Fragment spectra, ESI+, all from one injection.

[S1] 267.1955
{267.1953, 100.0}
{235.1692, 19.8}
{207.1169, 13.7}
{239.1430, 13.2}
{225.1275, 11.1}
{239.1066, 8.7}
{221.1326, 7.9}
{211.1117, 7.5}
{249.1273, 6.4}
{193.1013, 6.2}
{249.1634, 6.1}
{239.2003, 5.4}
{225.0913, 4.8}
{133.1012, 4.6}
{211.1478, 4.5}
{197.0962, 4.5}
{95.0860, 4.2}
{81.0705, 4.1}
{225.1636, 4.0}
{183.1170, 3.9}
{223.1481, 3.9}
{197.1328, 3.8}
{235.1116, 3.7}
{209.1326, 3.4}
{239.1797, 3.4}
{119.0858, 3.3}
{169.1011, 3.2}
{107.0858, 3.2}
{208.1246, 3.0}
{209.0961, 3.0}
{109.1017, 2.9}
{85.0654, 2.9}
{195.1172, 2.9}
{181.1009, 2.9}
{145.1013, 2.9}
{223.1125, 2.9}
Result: C16H27O3+; most likely C16H26O3 as [M+H]+. No structure assigned. RT = 11.7 min

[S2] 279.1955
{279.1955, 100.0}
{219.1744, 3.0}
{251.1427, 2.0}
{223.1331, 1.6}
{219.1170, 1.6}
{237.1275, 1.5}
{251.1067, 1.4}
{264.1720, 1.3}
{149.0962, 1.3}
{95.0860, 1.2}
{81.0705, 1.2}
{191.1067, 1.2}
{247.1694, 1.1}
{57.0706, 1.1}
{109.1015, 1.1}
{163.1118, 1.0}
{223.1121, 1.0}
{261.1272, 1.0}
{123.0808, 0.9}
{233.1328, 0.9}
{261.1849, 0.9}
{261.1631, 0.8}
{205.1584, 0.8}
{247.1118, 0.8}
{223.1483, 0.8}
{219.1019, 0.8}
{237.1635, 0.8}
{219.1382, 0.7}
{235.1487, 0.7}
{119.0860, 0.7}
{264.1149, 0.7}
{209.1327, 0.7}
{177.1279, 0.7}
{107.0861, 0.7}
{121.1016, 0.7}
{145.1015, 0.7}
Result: Composition C17H27O3+; not identified further. This scan alone may not settle the call. Estimated probability 0.92. RT = 11.7 min.
Peak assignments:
- 279.1955: C17H27O3+ precursor
- 264.1720: C16H24O3+•
- 261.1849: C17H25O2+ (loss of H2O)
- 247.1694: C16H23O2+ (loss of CH4O)
- 223.1331: C13H19O3+ (loss of C4H8)
- 219.1744: C15H23O+ (loss of C2H4O2)
- 219.1382: C14H19O2+ (loss of C3H8O)
- 209.1327: C16H17+ (loss of CH10O3)
- 205.1584: C14H21O+ (loss of C3H6O2)
- 191.1067: C12H15O2+ (loss of C5H12O)
- 177.1279: C12H17O+
- 163.1118: C11H15O+
- 149.0962: C10H13O+
- 145.1015: C11H13+
- 123.0808: C8H11O+
- 121.1016: C9H13+
- 119.0860: C9H11+
- 109.1015: C8H13+
- 107.0861: C8H11+
- 95.0860: C7H11+
- 81.0705: C6H9+
- 57.0706: C4H9+

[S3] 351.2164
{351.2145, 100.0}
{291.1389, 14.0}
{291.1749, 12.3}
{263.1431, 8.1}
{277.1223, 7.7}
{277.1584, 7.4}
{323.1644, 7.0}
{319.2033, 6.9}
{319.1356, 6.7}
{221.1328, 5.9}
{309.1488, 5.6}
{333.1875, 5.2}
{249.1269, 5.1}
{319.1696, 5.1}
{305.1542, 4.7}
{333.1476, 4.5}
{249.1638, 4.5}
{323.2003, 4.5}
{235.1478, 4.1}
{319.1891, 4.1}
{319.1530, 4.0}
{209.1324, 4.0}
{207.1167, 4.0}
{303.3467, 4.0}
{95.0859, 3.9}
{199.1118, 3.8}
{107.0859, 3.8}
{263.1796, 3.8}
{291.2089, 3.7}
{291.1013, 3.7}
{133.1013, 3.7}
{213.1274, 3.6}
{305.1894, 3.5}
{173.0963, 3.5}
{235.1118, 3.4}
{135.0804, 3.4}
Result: Probably not a sample metabolite as such: calcium adduct ion, CaC18H35N2S+. Estimated probability 0.55. RT = 11.7 min

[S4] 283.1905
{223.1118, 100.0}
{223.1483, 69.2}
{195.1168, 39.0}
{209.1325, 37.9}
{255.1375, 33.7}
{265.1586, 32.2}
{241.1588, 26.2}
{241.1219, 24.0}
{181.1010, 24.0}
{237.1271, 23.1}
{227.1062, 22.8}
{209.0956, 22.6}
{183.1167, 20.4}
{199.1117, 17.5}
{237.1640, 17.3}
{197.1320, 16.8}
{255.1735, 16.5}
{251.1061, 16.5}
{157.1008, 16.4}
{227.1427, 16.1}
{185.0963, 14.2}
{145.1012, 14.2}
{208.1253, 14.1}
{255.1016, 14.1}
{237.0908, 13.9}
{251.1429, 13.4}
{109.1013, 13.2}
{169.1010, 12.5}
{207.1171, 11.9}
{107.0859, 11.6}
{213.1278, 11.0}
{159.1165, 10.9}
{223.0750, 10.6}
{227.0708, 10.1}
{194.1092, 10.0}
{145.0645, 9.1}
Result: Tentative composition C16H27O4+. This spectrum alone may not be enough to confirm it. RT = 11.7 min

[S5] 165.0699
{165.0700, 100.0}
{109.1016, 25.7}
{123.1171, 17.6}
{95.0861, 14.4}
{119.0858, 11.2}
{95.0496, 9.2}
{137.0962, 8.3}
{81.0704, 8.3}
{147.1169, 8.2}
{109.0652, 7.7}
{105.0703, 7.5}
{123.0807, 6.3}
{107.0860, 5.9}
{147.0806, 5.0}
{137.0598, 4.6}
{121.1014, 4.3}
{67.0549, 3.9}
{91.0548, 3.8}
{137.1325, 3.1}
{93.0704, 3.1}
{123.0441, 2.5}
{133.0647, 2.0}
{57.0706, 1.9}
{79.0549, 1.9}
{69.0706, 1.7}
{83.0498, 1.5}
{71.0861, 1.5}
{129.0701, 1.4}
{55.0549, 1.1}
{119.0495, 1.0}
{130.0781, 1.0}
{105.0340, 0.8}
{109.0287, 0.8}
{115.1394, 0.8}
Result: Tentative composition C13H9+. Possibly formed in the source. RT = 11.8 min

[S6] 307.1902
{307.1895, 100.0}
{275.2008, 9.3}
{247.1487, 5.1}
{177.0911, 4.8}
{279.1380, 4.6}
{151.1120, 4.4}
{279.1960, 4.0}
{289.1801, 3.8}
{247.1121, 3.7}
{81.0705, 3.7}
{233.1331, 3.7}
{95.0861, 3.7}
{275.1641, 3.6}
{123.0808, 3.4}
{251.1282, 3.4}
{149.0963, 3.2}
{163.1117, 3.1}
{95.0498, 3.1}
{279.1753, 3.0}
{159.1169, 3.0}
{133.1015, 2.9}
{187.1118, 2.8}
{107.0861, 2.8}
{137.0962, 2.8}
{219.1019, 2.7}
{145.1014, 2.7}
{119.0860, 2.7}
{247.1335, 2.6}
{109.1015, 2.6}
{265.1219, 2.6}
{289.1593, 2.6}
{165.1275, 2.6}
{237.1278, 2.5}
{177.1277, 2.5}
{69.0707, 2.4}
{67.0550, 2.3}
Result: Composition C18H27O4+; not identified further. This ion alone may not settle the call. Estimated probability 0.95. RT = 11.8 min.
Peak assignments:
- 307.1895: C18H27O4+ precursor
- 289.1801: C18H25O3+ (loss of H2O)
- 279.1960: C17H27O3+ (loss of CO)
- 275.1641: C17H23O3+ (loss of CH4O)
- 251.1282: C14H19O4+ (loss of C4H8)
- 247.1335: C15H19O3+ (loss of C3H8O)
- 237.1278: C17H17O+ (loss of CH10O3)
- 219.1019: C13H15O3+ (loss of C5H12O)
- 187.1118: C13H15O+
- 177.1277: C12H17O+
- 177.0911: C11H13O2+
- 165.1275: C11H17O+
- 163.1117: C11H15O+
- 159.1169: C12H15+
- 151.1120: C10H15O+
- 149.0963: C10H13O+
- 145.1014: C11H13+
- 137.0962: C9H13O+
- 133.1015: C10H13+
- 123.0808: C8H11O+
- 119.0860: C9H11+
- 109.1015: C8H13+
- 107.0861: C8H11+
- 95.0861: C7H11+
- 95.0498: C6H7O+
- 81.0705: C6H9+
- 69.0707: C5H9+
- 67.0550: C5H7+

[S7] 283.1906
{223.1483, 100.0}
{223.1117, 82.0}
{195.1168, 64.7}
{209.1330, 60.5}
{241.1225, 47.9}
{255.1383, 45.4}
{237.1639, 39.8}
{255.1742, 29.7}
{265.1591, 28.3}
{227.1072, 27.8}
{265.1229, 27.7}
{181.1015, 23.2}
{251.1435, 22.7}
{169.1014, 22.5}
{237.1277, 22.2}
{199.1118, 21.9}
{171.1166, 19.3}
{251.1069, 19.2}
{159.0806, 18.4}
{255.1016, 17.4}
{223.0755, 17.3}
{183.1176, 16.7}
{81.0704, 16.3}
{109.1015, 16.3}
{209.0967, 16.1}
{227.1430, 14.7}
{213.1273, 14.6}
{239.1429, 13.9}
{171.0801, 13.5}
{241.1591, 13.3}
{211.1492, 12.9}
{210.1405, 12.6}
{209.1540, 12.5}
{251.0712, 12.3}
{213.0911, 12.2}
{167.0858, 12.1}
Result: Tentative composition C16H27O4+. This ion alone may not settle the call. RT = 11.8 min

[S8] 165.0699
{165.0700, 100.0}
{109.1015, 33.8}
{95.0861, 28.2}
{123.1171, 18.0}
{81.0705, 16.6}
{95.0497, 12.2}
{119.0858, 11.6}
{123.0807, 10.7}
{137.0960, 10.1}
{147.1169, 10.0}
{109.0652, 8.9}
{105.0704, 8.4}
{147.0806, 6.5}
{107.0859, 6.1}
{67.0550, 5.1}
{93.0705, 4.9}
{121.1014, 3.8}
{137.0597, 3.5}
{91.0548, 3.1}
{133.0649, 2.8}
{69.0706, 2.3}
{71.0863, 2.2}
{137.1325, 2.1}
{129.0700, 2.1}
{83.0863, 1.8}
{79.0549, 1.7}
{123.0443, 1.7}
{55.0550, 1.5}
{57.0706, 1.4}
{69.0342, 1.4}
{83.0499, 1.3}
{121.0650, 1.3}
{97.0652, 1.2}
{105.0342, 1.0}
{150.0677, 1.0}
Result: Tentative composition C13H9+. Possibly formed in the source. RT = 11.9 min

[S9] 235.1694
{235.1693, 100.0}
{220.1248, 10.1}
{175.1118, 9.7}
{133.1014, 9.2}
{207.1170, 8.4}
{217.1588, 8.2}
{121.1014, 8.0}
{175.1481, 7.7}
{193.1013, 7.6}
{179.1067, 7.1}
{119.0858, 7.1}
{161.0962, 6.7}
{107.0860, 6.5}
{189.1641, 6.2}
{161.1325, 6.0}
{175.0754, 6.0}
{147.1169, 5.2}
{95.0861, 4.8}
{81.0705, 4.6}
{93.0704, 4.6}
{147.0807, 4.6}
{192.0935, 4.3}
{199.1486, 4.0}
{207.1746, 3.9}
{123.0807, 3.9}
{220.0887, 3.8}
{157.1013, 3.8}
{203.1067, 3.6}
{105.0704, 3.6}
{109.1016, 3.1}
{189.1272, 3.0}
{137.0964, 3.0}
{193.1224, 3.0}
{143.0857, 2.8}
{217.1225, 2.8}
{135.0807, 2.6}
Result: Composition C15H23O2+; not identified further. Estimated probability 1.00. RT = 11.9 min.
Peak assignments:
- 235.1693: C15H23O2+ precursor
- 217.1588: C15H21O+ (loss of H2O)
- 207.1746: C14H23O+ (loss of CO)
- 199.1486: C15H19+ (loss of 2 H2O)
- 193.1224: C12H17O2+ (loss of C3H6)
- 189.1641: C14H21+ (loss of CH2O2)
- 189.1272: C13H17O+ (loss of C2H6O)
- 179.1067: C11H15O2+ (loss of C4H8)
- 175.1481: C13H19+ (loss of C2H4O2)
- 175.1118: C12H15O+ (loss of C3H8O)
- 161.1325: C12H17+ (loss of C3H6O2)
- 161.0962: C11H13O+ (loss of C4H10O)
- 157.1013: C12H13+ (loss of C3H10O2)
- 147.1169: C11H15+ (loss of C4H8O2)
- 147.0807: C10H11O+ (loss of C5H12O)
- 137.0964: C9H13O+ (loss of C6H10O)
- 135.0807: C9H11O+
- 133.1014: C10H13+
- 123.0807: C8H11O+
- 121.1014: C9H13+
- 119.0858: C9H11+
- 109.1016: C8H13+
- 107.0860: C8H11+
- 105.0704: C8H9+
- 95.0861: C7H11+
- 93.0704: C7H9+
- 81.0705: C6H9+

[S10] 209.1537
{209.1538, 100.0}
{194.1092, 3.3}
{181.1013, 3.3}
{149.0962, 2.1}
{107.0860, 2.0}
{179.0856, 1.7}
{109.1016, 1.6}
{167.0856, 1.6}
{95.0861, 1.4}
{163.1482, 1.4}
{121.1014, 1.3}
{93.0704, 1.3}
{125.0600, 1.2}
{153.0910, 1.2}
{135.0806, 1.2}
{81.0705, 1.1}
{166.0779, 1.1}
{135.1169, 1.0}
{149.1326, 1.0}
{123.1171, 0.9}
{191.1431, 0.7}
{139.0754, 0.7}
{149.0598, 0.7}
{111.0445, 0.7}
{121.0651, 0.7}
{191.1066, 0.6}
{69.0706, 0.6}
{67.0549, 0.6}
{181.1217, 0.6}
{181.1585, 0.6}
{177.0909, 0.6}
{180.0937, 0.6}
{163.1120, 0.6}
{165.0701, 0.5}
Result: Composition C13H21O2+; not identified further. Estimated probability 0.99. RT = 11.9 min.
Peak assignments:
- 209.1538: C13H21O2+ precursor
- 191.1431: C13H19O+ (loss of H2O)
- 181.1585: C12H21O+ (loss of CO)
- 181.1217: C11H17O2+ (loss of C2H4)
- 163.1482: C12H19+ (loss of CH2O2)
- 163.1120: C11H15O+ (loss of C2H6O)
- 153.0910: C9H13O2+ (loss of C4H8)
- 149.1326: C11H17+ (loss of C2H4O2)
- 149.0962: C10H13O+ (loss of C3H8O)
- 139.0754: C8H11O2+ (loss of C5H10)
- 135.1169: C10H15+ (loss of C3H6O2)
- 135.0806: C9H11O+ (loss of C4H10O)
- 125.0600: C7H9O2+ (loss of C6H12)
- 123.1171: C9H15+ (loss of C4H6O2)
- 121.1014: C9H13+ (loss of C4H8O2)
- 121.0651: C8H9O+ (loss of C5H12O)
- 111.0445: C6H7O2+ (loss of C7H14)
- 109.1016: C8H13+
- 107.0860: C8H11+
- 95.0861: C7H11+
- 93.0704: C7H9+
- 81.0705: C6H9+
- 69.0706: C5H9+
- 67.0549: C5H7+

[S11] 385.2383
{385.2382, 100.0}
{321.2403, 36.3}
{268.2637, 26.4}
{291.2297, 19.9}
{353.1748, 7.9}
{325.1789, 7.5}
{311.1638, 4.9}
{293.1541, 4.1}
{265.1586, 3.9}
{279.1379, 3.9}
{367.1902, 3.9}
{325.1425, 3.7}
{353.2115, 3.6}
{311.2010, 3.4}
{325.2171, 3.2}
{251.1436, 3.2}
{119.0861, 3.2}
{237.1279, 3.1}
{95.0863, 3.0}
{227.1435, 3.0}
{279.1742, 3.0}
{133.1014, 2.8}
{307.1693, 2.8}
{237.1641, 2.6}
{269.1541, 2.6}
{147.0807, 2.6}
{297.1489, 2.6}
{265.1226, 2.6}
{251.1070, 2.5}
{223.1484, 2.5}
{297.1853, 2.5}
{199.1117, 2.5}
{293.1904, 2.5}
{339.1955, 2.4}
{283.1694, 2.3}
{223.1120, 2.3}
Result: Tentative composition C24H33O4+. RT = 11.9 min

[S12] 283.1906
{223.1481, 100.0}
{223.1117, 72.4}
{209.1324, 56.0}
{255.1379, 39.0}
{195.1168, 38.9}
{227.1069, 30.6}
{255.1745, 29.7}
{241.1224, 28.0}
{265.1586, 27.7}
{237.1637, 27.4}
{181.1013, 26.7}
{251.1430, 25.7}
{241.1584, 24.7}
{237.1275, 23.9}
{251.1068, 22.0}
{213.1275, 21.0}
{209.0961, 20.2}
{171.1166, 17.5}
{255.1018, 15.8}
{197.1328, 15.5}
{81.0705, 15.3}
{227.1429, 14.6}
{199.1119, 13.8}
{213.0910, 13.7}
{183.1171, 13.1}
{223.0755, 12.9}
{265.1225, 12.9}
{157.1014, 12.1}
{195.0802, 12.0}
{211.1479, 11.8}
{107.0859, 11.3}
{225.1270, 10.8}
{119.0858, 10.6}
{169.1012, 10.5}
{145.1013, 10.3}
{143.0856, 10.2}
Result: Tentative composition C16H27O4+. This ion alone may not settle the call. RT = 11.9 min

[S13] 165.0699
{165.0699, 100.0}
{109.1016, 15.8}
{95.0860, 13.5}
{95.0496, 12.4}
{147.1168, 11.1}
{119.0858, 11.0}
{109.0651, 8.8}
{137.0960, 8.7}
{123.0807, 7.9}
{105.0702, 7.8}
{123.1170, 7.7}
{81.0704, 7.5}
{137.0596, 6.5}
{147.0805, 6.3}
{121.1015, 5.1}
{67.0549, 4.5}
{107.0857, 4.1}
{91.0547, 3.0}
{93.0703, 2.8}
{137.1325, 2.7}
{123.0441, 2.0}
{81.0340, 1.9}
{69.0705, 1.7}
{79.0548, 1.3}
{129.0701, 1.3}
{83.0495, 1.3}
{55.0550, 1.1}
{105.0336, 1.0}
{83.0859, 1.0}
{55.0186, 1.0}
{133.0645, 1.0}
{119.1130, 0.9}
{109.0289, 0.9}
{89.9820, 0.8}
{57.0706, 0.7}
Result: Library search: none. Formula: undetermined. By mass alone: 91.0547 C7H7+, 83.0859 C6H11+, 69.0705 C5H9+, 55.0550 C4H7+. RT = 12.0 min

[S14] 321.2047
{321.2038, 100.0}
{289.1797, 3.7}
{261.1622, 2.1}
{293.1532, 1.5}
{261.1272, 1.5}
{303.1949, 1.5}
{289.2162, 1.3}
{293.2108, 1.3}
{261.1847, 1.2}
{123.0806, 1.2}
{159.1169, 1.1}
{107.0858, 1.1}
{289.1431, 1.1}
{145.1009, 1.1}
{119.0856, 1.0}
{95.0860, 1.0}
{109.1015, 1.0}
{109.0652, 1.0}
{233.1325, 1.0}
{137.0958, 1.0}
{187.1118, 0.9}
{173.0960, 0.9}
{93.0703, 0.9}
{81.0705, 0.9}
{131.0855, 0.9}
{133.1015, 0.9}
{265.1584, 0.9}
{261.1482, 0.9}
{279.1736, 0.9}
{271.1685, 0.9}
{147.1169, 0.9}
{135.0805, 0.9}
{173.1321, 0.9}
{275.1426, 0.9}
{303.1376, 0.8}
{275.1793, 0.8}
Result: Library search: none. Formula: undetermined. Neutral losses: H2O to 303.1949, CO to 293.2108, CH4O to 289.1797, C2H4O2 to 261.1847. By mass alone: 173.1321 C13H17+, 159.1169 C12H15+, 147.1169 C11H15+, 145.1009 C11H13+, 135.0805 C9H11O+, 133.1015 C10H13+, 131.0855 C10H11+, 123.0806 C8H11O+, 119.0856 C9H11+, 109.1015 C8H13+, 109.0652 C7H9O+, 107.0858 C8H11+, 95.0860 C7H11+, 93.0703 C7H9+, 81.0705 C6H9+. RT = 12.0 min

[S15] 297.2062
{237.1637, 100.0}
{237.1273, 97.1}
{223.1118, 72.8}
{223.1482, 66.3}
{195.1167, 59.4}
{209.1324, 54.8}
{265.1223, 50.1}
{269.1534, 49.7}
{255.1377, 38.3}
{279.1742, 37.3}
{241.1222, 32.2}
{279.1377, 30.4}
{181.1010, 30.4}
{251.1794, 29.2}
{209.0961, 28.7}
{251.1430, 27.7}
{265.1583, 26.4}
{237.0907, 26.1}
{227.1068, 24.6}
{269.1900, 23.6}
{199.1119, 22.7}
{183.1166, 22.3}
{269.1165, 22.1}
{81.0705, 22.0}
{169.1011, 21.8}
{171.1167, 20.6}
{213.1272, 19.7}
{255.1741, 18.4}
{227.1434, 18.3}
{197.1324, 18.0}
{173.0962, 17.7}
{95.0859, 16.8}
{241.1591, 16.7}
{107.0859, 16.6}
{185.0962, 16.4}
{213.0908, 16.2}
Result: Tentative composition C17H29O4+. This ion alone may not settle the call. RT = 12.0 min

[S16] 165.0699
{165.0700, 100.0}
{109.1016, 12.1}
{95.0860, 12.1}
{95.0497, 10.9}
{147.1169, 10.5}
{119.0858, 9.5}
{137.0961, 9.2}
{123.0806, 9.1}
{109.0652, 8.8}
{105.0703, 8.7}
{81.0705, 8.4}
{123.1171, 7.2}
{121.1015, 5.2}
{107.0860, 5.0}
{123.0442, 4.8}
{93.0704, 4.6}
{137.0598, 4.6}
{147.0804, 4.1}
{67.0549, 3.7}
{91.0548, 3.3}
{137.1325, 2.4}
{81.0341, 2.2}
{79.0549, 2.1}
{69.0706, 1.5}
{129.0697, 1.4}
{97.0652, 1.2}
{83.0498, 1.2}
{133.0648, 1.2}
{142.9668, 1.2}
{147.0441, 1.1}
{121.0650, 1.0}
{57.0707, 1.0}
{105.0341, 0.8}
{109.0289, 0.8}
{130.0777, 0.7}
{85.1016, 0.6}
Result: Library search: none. Formula: undetermined. By mass alone: 91.0548 C7H7+, 85.1016 C6H13+, 69.0706 C5H9+. RT = 12.1 min

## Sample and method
Listed for the study as a whole: Synechococcus, environmental samples
Instrument: Orbitrap QExactive HF
Preparation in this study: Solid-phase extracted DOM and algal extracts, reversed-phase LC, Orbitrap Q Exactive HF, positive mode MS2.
Material: mixture of algal extract and marine DOM
Project: DOM Interlab-LCMS 2021 - lab15
Keywords: DOM, Interlab Study
